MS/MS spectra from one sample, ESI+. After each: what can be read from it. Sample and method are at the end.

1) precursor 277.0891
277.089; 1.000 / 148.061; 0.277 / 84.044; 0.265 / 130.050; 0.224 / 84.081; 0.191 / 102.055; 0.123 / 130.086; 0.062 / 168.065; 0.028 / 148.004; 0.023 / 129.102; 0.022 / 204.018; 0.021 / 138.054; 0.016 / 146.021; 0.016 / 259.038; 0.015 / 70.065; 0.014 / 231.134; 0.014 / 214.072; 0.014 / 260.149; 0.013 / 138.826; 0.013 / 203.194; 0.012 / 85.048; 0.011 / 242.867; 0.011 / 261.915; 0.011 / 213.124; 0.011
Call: Small ions: 168.065 C8H10NO3+, 148.061 C5H10NO4+, 130.086 C6H12NO2+, 130.050 C5H8NO3+, 129.102 C6H13N2O+, 102.055 C4H8NO2+, 84.081 C5H10N+, 84.044 C4H6NO+, 70.065 C4H8N+. tR 19 s.

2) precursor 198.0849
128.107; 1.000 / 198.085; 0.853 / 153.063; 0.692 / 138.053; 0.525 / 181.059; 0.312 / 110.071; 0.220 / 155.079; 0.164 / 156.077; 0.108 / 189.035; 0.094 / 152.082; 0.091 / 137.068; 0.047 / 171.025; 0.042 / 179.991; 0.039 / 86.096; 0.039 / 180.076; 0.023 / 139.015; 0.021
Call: [M+Na]+ of C6H13N3O3, probably Citrulline, NC(=O)NCCCC(N)C(=O)O. Confidence 0.86. tR 18 s.
Fragment ions: 110.071 C5H8N3+ loss of CH5NaO3 | 137.068 C5H10N2NaO+ loss of CH3NO2 | 138.053 C5H9NNaO2+ loss of CH4N2O | 153.063 C5H10N2NaO2+ loss of CH3NO | 155.079 C5H12N2NaO2+ loss of HNCO | 156.077 C6H10N3O2+ loss of H3NaO | 181.059 C6H10N2NaO3+ loss of NH3 | 198.085 precursor
Candidates for C6H13N3O3 [M+Na]+, with the chance of each: Citrulline, NC(=O)NCCCC(N)C(=O)O: 0.86 | something else: 0.14

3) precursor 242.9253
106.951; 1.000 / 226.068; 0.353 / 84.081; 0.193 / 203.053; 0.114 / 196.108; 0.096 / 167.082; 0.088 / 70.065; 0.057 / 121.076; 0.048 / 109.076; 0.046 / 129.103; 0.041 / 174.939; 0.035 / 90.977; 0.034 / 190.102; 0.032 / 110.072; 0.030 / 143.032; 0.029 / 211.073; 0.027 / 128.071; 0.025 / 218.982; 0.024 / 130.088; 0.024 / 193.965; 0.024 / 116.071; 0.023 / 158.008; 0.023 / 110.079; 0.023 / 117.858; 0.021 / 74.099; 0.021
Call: Reads as salt cluster ion (C3H3O6Na3K+). Confidence 0.97. tR 15 s.

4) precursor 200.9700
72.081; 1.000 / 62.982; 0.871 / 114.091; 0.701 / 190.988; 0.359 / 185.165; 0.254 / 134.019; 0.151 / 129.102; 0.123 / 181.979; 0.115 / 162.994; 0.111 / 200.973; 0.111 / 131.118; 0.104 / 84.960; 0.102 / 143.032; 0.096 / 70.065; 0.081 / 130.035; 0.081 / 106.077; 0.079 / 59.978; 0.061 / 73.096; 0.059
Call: Unassigned. tR 14 s.

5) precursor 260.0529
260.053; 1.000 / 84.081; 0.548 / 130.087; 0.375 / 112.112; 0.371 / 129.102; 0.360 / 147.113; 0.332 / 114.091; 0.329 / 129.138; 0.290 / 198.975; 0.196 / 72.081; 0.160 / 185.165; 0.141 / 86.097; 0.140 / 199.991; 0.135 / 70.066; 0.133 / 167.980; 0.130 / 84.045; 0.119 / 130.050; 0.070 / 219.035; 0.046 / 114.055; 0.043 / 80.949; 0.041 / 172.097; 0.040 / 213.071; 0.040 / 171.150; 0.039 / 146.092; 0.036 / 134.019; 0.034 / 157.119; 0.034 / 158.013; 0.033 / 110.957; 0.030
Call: Tentative composition C11H11NNaO5+. This ion alone may not settle the call. tR 17 s.

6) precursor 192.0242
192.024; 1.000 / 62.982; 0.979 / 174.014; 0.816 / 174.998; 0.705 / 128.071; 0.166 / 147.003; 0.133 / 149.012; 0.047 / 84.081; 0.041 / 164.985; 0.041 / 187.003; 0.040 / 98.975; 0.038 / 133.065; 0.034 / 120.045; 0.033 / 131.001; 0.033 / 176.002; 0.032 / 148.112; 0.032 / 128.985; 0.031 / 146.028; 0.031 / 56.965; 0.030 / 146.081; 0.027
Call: Mass differences fit NH3 to 174.998, H2O to 174.014, CH3NO to 147.003, C5H7NO3 to 62.982. tR 19 s.

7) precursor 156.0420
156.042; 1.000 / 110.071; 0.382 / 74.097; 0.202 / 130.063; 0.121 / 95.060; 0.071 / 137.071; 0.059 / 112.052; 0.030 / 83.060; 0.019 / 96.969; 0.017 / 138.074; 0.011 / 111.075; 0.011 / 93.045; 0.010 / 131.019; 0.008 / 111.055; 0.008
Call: Reads as inorganic or metal-containing ion. This scan alone may not settle the call. Confidence 0.78. tR 15 s.

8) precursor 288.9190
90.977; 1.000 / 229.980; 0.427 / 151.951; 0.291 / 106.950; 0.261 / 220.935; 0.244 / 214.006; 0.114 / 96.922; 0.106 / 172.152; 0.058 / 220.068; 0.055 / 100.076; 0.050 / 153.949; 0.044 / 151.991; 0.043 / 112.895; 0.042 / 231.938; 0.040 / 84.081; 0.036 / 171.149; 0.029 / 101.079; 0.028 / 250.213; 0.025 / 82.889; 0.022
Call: Reads as inorganic or metal-containing ion. Confidence 0.80. tR 15 s.

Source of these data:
Organism: Rattus
Mass spectrometer: Q Exactive
Preparation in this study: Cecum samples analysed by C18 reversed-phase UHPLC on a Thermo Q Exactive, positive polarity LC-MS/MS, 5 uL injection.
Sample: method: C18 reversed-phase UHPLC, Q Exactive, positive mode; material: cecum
Project: SEED - Rat Cecum
Repository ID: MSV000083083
